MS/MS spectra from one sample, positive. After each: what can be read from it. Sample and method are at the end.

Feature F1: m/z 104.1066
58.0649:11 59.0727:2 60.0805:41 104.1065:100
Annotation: Tentatively Choline, C[N+](C)(C)CCO or a related isomer (C5H14NO, [M]+). It comes off at 5.4 min. Collision energy 35.
Possible structures for C5H14NO [M]+ (probability): Choline, C[N+](C)(C)CCO, p=0.47 | something else, p=0.53
Peak formulas, by exact mass: m/z 58.0649 C3H8N+ (loss of C2H6O) | m/z 60.0805 C3H10N+ (loss of C2H4O) | m/z 104.1065 precursor

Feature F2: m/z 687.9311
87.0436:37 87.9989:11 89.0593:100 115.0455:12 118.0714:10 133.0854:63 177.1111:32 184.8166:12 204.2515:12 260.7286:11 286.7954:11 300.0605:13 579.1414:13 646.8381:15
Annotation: Not annotated. It comes off at 5.5 min. Collision energy 35.

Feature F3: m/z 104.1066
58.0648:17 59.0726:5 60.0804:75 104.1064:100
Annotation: Tentatively Choline, C[N+](C)(C)CCO or a related isomer (C5H14NO, [M]+). It comes off at 5.5 min. Collision energy 35.
Possible structures for C5H14NO [M]+ (probability): Choline, C[N+](C)(C)CCO, p=0.47 | something else, p=0.53
Peak formulas, by exact mass: m/z 58.0648 C3H8N+ (loss of C2H6O) | m/z 60.0804 C3H10N+ (loss of C2H4O) | m/z 104.1064 precursor

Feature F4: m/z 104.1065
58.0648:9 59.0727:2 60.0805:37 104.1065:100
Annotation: Tentatively Choline, C[N+](C)(C)CCO or a related isomer (C5H14NO, [M]+). Likely class: Organonitrogen compounds. It comes off at 5.6 min. Collision energy 35.
Possible structures for C5H14NO [M]+ (probability): Choline, C[N+](C)(C)CCO, p=0.47 | something else, p=0.53
Peak formulas, by exact mass: m/z 58.0648 C3H8N+ (loss of C2H6O) | m/z 60.0805 C3H10N+ (loss of C2H4O) | m/z 104.1065 precursor

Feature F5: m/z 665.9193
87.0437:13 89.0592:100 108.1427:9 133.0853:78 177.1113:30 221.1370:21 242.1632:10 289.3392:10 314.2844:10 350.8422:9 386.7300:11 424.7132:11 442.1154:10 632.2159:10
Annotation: Unassigned. It comes off at 5.5 min. Collision energy 35.

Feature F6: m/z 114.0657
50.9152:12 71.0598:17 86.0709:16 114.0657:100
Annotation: Ion C4H8N3O+, likely [M+H]+ of C4H7N3O; structure open. It comes off at 5.4 min. Collision energy 35.
Possible structures for C4H7N3O [M+H]+ (probability): 2-N-methyl-1,3-oxazole-2,4-diamine, CNc1nc(N)co1, p=0.14 | Creatinine, CN1CC(=O)NC1=N, p=0.07 | 4-amino-2-methyl-1H-pyrazol-5-one, Cn1cc(N)c(=O)[nH]1, p=0.04 | something else, p=0.75
Peak formulas, by exact mass: m/z 71.0598 C3H7N2+ (loss of HNCO) | m/z 86.0709 C3H8N3+ (loss of CO) | m/z 114.0657 precursor

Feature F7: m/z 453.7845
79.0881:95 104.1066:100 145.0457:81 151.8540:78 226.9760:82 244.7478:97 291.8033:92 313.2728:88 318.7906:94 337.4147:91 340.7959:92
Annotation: Likely inorganic or metal-containing ion. This scan alone may not settle the call. It comes off at 5.5 min. Collision energy 35.

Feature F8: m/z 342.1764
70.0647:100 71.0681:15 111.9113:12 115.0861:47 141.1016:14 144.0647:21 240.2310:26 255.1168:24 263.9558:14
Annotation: No annotation. It comes off at 5.5 min. Collision energy 35.

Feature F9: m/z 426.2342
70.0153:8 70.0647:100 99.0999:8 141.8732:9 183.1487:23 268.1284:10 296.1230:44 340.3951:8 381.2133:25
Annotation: Mass differences fit CH3NO to 381.2133. It comes off at 5.5 min. Collision energy 35.

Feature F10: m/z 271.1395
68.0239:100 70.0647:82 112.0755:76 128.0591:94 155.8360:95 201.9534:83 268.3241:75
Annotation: Ion formula probably C11H19N4O4+. This scan alone may not settle the call. It comes off at 5.5 min. Collision energy 35.

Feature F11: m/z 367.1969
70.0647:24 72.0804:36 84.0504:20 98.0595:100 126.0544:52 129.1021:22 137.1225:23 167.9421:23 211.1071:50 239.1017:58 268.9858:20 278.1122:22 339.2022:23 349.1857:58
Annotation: Ion C17H27N4O5+, likely [M+H]+ of C17H26N4O5; structure open. It comes off at 5.6 min. Collision energy 35.
Possible structures for C17H26N4O5 [M+H]+ (probability): O=CN1CCCC1C(=O)N1CC(O)CC1C(=O)NCC(=O)N1CCCC1 (in silico), p=0.19 | something else, p=0.81
Peak formulas, by exact mass: m/z 70.0647 C4H8N+ | m/z 72.0804 C4H10N+ | m/z 98.0595 C5H8NO+ | m/z 126.0544 C6H8NO2+ | m/z 129.1021 C6H13N2O+ | m/z 211.1071 C10H15N2O3+ (loss of C7H12N2O2) | m/z 239.1017 C11H15N2O4+ (loss of C6H12N2O) | m/z 278.1122 C13H16N3O4+ (loss of C4H11NO) | m/z 339.2022 C16H27N4O4+ (loss of CO) | m/z 349.1857 C17H25N4O4+ (loss of H2O)

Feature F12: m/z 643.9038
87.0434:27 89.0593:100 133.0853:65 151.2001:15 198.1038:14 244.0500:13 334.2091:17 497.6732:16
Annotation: Unknown. It comes off at 5.5 min. Collision energy 35.

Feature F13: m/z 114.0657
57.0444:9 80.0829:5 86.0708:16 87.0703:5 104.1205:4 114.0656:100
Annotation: Ion C4H8N3O+, likely [M+H]+ of C4H7N3O; structure open. It comes off at 5.4 min. Collision energy 35.
Possible structures for C4H7N3O [M+H]+ (probability): Creatinine, CN1CC(=O)NC1=N, p=0.30 | something else, p=0.70
Peak formulas, by exact mass: m/z 57.0444 C2H5N2+ (loss of C2H3NO) | m/z 86.0708 C3H8N3+ (loss of CO) | m/z 114.0656 precursor

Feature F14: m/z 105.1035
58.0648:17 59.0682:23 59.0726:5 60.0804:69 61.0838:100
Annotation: No annotation. The spectrum may be mixed. It comes off at 5.5 min. Collision energy 35.

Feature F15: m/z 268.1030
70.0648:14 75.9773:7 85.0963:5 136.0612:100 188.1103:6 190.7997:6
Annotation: Ion C10H14N5O4+, likely [M+H]+ of C10H13N5O4; structure open. It comes off at 5.5 min. Collision energy 35.
Possible structures for C10H13N5O4 [M+H]+ (probability): Adenosine, Nc1ncnc2c1ncn2C1OC(CO)C(O)C1O, p=0.35 | 2-(hydroxymethyl)-5-(2-imino-1H-purin-9-yl)oxolane-3,4-diol, N=c1nc2c(c[nH]1)ncn2C1OC(CO)C(O)C1O, p=0.06 | something else, p=0.59
Peak formulas, by exact mass: m/z 70.0648 C4H8N+ (loss of C6H6N4O4) | m/z 136.0612 C5H6N5+ (loss of C5H8O4)

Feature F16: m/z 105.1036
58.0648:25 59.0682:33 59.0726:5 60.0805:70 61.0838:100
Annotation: No annotation. The spectrum may be mixed. It comes off at 5.4 min. Collision energy 35.

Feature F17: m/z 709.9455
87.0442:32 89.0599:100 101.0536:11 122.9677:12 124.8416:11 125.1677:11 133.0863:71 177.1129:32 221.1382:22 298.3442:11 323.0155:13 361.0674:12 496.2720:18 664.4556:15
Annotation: No annotation. The spectrum may be mixed. It comes off at 5.6 min. Collision energy 35.

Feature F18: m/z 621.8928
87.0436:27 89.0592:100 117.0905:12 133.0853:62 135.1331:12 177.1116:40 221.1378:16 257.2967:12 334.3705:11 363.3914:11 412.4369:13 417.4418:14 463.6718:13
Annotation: No confident match or formula. The spectrum may be mixed. It comes off at 5.5 min. Collision energy 35.

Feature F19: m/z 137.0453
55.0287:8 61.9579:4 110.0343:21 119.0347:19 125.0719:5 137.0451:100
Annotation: Tentatively Allopurinol, Oc1ncnc2n[nH]cc12 or a related isomer (C5H4N4O, [M+H]+). It comes off at 5.5 min. Collision energy 35.
Possible structures for C5H4N4O [M+H]+ (probability): Allopurinol, Oc1ncnc2n[nH]cc12, p=0.48 | Hypoxanthine, Oc1ncnc2nc[nH]c12, p=0.15 | something else, p=0.37
Peak formulas, by exact mass: m/z 55.0287 C2H3N2+ (loss of C3H2N2O) | m/z 110.0343 C4H4N3O+ (loss of HCN) | m/z 119.0347 C5H3N4+ (loss of H2O) | m/z 137.0451 precursor

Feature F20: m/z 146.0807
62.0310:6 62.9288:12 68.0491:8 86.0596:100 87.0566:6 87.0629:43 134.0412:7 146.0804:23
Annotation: Ion C6H12NO3+, likely [M+H]+ of C6H11NO3; structure open. This scan alone may not settle the call. It comes off at 5.6 min. Collision energy 35.
Peak formulas, by exact mass: m/z 68.0491 C4H6N+ (loss of C2H6O3) | m/z 86.0596 C4H8NO+ (loss of C2H4O2) | m/z 146.0804 precursor

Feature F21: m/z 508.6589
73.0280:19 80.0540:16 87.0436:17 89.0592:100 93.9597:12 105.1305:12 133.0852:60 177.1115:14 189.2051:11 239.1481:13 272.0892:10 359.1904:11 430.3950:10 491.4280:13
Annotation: Not annotated. The spectrum may be mixed. It comes off at 5.4 min. Collision energy 35.

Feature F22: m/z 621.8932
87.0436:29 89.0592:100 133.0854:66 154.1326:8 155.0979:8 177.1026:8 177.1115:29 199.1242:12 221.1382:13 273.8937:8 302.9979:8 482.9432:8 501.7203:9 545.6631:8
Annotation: No annotation. The spectrum may be mixed. It comes off at 5.4 min. Collision energy 35.

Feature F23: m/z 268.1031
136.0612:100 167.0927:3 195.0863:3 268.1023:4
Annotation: Tentatively Adenosine, Nc1ncnc2c1ncn2C1OC(CO)C(O)C1O or a related isomer (C10H13N5O4, [M+H]+). This scan alone may not settle the call. It comes off at 5.4 min. Collision energy 35.
Possible structures for C10H13N5O4 [M+H]+ (probability): Adenosine, Nc1ncnc2c1ncn2C1OC(CO)C(O)C1O, p=0.27 | 2-(6-aminopurin-9-yl)oxane-3,4,5-triol, Nc1ncnc2c1ncn2C1OCC(O)C(O)C1O, p=0.07 | something else, p=0.66
Peak formulas, by exact mass: m/z 136.0612 C5H6N5+ (loss of C5H8O4) | m/z 268.1023 precursor

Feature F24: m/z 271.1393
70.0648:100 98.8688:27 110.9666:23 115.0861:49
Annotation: Ion formula probably C11H19N4O4+. It comes off at 5.4 min. Collision energy 35.
Possible structures for C11H18N4O4 [M+H]+ (probability): C=C(N)C(=O)NC(CO)C(=O)N1CCCC1C(N)=O (in silico), p=0.10 | something else, p=0.90
Peak formulas, by exact mass: m/z 70.0648 C4H8N+ | m/z 115.0861 C5H11N2O+ (loss of C6H8N2O3)

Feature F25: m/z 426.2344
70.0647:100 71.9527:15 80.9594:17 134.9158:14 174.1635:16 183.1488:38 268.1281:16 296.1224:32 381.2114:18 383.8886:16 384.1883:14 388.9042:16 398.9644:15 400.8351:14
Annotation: Mass differences fit CH3NO to 381.2114. It comes off at 5.6 min. Collision energy 35.

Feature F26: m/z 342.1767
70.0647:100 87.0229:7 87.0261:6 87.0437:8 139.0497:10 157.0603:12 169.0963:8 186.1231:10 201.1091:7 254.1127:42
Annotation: No annotation. It comes off at 5.6 min. Collision energy 35.

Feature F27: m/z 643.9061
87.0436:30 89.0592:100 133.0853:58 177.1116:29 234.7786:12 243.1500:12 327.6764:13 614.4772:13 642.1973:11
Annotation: No confident match or formula. The spectrum may be mixed. It comes off at 5.4 min. Collision energy 35.

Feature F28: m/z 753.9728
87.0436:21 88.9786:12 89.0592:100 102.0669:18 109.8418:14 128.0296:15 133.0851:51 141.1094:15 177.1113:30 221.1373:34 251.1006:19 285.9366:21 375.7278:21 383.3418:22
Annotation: Not annotated. The spectrum may be mixed. It comes off at 5.4 min. Collision energy 35.

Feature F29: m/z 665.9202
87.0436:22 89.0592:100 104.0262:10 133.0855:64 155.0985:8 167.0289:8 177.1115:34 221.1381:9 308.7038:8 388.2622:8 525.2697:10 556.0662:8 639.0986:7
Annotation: Unassigned. The spectrum may be mixed. It comes off at 5.6 min. Collision energy 35.

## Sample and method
Sample origin: Homo sapiens
Instrument: Obitrap ID-X Tribrid
Method: HILIC, positive ESI, metabolomics
Material: tibial bone
Time: 2-10 days (fresh, pre-placement)
Clinical group: deceased body donor
Decomposition stage: Fresh
Data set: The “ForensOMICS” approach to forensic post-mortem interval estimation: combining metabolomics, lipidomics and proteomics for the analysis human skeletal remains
